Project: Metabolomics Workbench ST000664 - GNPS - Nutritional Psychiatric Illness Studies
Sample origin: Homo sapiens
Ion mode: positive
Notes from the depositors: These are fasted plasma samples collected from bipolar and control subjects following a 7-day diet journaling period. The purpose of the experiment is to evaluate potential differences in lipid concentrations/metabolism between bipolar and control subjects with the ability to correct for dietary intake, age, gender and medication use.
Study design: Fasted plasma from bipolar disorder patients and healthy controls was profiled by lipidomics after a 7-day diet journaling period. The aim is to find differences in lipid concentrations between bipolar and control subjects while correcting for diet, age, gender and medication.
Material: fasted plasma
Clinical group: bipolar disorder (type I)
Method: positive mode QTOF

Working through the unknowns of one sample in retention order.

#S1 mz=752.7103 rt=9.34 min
[83.087, 20]
[88.077, 30] (C4H10NO+)
[100.113, 277] (C6H14N+)
[323.223, 21] (C19H31O4+)
[341.233, 15] (C19H33O5+)
[342.248, 13]
[351.258, 29]
[352.249, 11]
[361.250, 12]
[361.277, 18]
[368.334, 12] (C26H42N+)
[691.547, 26]
[692.551, 208]
[718.616, 27]
[734.765, 25]
[735.637, 14]
[750.342, 17]
[752.708, 999] (C47H94NO5+ precursor)
What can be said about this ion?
Tentative composition C47H94NO5+. This scan alone may not settle the call. Confidence 0.74.

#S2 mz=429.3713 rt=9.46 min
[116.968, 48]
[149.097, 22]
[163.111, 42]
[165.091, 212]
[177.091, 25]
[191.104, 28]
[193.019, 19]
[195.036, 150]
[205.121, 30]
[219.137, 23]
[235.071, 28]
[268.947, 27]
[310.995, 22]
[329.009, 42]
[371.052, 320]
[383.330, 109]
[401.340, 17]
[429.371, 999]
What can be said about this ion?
Ion formula C29H49O2+; adduct and structure open. This scan alone may not settle the call.

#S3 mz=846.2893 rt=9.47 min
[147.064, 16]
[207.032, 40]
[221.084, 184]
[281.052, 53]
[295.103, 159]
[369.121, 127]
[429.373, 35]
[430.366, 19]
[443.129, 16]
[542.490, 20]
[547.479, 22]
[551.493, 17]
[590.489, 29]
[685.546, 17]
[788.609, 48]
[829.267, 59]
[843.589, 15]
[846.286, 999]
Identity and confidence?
Reads as siloxane background ion. Confidence 0.95.

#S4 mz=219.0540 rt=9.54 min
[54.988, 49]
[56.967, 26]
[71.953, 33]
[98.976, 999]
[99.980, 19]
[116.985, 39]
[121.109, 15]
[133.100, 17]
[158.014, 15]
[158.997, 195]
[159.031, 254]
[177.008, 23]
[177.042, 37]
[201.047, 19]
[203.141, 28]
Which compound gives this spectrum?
Reads as metal adduct ion. Confidence 0.60.

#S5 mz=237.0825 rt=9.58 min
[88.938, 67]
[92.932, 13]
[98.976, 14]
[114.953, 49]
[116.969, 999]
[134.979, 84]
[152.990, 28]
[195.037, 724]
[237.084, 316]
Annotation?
Probably not a sample metabolite as such: calcium adduct ion, CaC8H21O3S+. Confidence 0.93.

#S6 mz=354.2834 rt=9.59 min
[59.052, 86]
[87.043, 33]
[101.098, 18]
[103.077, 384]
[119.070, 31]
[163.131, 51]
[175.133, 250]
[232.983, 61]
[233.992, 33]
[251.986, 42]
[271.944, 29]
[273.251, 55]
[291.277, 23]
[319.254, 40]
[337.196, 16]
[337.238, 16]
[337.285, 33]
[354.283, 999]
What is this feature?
Tentative composition C17H40NO6+. This scan alone may not settle the call.

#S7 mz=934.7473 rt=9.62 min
[59.063, 47]
[88.078, 21]
[277.211, 21]
[337.274, 55] (C21H37O3+)
[339.290, 84] (C21H39O3+)
[599.495, 30]
[613.479, 135] (C39H65O5+)
[615.495, 95] (C39H67O5+)
[621.459, 24]
[621.496, 41]
[623.499, 999] (C41H67O4+)
[625.517, 514] (C41H69O4+)
[637.497, 27]
[647.499, 24]
[649.531, 43]
[899.698, 29]
[899.772, 19]
[917.720, 459] (C59H97O7+ (loss of NH3))
Annotation?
Likely formula C59H96O7 ([M+NH4]+, ion C59H100NO7+). Likely class: Glycerolipids. Confidence 0.89.

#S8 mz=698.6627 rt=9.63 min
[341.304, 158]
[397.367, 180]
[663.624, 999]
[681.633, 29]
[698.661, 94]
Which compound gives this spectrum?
Ion formula C43H88NO5+; adduct and structure open. This scan alone may not settle the call.

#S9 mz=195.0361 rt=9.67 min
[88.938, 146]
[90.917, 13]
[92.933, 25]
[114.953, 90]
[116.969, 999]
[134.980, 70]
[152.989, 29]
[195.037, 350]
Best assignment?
Reads as inorganic or metal-containing ion. Confidence 0.80.

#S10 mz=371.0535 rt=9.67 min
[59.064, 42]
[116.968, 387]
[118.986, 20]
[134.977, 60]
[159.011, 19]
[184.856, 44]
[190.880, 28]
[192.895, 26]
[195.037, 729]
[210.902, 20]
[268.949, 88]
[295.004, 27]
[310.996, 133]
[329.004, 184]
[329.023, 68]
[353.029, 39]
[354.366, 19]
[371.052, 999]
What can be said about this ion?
Reads as metal adduct ion. Confidence 0.78.

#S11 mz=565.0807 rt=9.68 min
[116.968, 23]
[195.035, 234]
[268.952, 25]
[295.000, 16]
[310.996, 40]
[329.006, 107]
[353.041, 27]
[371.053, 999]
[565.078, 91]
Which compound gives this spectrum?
Tentative formulas, best first: C27H22N2O8PS+ (score 0.09, explains 100%).

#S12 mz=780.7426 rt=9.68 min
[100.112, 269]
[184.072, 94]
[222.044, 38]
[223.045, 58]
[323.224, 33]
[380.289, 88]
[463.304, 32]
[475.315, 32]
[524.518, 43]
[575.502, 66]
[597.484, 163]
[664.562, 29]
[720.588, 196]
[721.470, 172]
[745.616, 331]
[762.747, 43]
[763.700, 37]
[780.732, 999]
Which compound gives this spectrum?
Tentative composition C49H98NO5+.

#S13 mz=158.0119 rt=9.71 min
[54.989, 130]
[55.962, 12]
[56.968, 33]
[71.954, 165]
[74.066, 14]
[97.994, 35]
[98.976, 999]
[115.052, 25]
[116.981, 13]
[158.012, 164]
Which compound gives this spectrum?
Reads as inorganic or metal-containing ion. Confidence 0.80.

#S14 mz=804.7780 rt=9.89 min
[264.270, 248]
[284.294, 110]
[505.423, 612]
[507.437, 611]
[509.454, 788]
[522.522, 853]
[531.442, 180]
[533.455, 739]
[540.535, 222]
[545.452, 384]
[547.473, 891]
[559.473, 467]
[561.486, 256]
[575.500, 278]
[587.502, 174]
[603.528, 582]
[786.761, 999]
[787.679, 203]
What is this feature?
Tentative composition C52H102NO4+.

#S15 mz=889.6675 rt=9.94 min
[88.077, 38]
[339.288, 12]
[573.482, 11]
[574.486, 16]
[575.495, 28] (C39H68K+)
[576.505, 62] (C39H69K+•)
[578.510, 11]
[589.482, 16] (C37H65O5+)
[590.481, 21]
[601.513, 144] (C41H70K+)
[602.517, 337] (C41H71K+•)
[603.530, 53]
[604.534, 142] (C41H73K+•)
[829.627, 12]
[854.749, 9]
[872.740, 54]
[886.973, 11]
[889.661, 999] (C55H94KO6+ precursor)
Identity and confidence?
Tentative composition C55H94KO6+.

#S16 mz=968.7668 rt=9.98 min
[203.180, 9] (C15H23+)
[269.226, 8] (C20H29+)
[287.239, 6]
[311.239, 10] (C22H31O+)
[337.274, 12] (C21H37O3+)
[339.288, 10] (C21H39O3+)
[361.272, 10] (C23H37O3+)
[621.482, 27]
[623.498, 163]
[625.523, 6]
[645.482, 7]
[647.499, 106] (C43H67O4+)
[649.510, 77] (C42H67NO4+•)
[669.487, 16] (C45H65O4+)
[671.498, 19]
[951.745, 53] (C63H99O6+ (loss of NH3))
[965.632, 7]
[968.763, 999] (C63H102NO6+ precursor)
Identity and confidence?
Ion formula C63H102NO6+; adduct and structure open. Likely class: Glycerolipids. Confidence 1.00.

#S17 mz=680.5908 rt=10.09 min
[135.115, 14]
[147.116, 16]
[161.133, 19]
[215.178, 12]
[217.197, 16]
[243.212, 27]
[257.229, 13]
[259.241, 13]
[287.272, 15]
[295.226, 65] (C18H31O3+)
[369.351, 999] (C27H45+)
[439.199, 17]
[495.263, 111]
[551.320, 120]
[607.380, 131]
[607.412, 19]
[663.450, 467]
[663.572, 173] (C45H75O3+ (loss of NH3))
Best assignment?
[M+NH4]+ of C45H74O3; a weak lead is CCCc1oc(CCCCCCCCC(=O)OC2CCC3(C)C(=CCC4C3CCC3(C)C(C(C)CCCC(C)C)CCC43)C2)c(C)c1C or something close to it. Likely class: Steroids and steroid derivatives. Confidence 0.52.

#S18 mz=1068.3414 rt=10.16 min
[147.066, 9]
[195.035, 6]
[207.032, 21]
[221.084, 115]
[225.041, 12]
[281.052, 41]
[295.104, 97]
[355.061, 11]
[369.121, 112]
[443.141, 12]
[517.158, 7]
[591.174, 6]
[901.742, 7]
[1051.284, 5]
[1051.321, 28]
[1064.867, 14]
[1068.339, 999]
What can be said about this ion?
Reads as siloxane background ion. Confidence 0.95.

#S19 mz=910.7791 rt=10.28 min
[264.269, 46] (C18H34N+)
[563.497, 40]
[575.497, 23]
[587.500, 35] (C38H67O4+)
[589.515, 112] (C38H69O4+)
[597.482, 18]
[599.508, 19] (C39H67O4+)
[601.517, 65] (C39H69O4+)
[611.499, 77] (C40H67O4+)
[612.602, 81]
[613.514, 85]
[615.534, 48] (C40H71O4+)
[623.500, 23] (C41H67O4+)
[625.518, 44] (C41H69O4+)
[651.530, 39] (C43H71O4+)
[892.840, 434]
[893.755, 135] (C58H101O6+ (loss of NH3))
[910.780, 999] (C58H104NO6+ precursor)
Identity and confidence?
Ion formula C58H104NO6+; adduct and structure open. Likely class: Glycerolipids. Confidence 0.99.

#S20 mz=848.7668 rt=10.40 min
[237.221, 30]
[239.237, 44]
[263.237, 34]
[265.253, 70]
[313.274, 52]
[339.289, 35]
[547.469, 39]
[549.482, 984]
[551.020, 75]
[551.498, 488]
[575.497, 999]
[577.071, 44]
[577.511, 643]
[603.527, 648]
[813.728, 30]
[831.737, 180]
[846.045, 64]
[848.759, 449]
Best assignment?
Tentative composition C53H102NO6+. This ion alone may not settle the call.

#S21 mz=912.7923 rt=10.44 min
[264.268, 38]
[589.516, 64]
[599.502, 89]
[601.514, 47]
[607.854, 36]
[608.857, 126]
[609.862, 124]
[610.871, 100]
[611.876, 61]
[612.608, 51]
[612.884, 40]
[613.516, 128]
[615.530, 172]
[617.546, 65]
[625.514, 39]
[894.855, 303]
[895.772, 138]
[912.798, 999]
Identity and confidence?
Tentative composition C58H106NO6+.

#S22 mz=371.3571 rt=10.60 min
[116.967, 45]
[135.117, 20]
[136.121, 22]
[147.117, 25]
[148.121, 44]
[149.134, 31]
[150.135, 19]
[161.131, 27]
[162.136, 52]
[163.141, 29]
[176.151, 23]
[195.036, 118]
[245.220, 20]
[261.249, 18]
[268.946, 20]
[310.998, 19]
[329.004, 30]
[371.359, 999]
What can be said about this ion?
Tentative composition C27H45+. The selected precursor is its M+2 isotope peak.

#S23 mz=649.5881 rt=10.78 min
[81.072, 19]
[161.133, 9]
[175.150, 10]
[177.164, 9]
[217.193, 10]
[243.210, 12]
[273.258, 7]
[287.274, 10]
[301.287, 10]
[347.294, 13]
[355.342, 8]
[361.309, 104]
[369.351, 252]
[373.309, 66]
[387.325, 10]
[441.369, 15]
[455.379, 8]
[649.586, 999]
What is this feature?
Tentative formulas, best first: C40H77N2O4+ (score 0.13, explains 85%).

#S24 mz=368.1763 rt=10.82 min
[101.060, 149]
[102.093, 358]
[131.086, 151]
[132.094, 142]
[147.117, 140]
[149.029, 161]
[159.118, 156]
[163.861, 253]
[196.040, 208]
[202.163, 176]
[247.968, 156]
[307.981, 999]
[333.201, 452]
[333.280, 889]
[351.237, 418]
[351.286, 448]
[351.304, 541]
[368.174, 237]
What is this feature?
Fragments with one fitting formula: 159.118 C12H15+, 147.117 C11H15+, 131.086 C10H11+.

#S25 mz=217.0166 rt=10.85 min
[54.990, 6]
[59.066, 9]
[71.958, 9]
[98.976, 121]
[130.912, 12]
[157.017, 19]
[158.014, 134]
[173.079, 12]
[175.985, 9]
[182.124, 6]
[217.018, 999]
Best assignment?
Probably not a sample metabolite as such: iron adduct ion, FeC10H11NO+. Confidence 0.55.
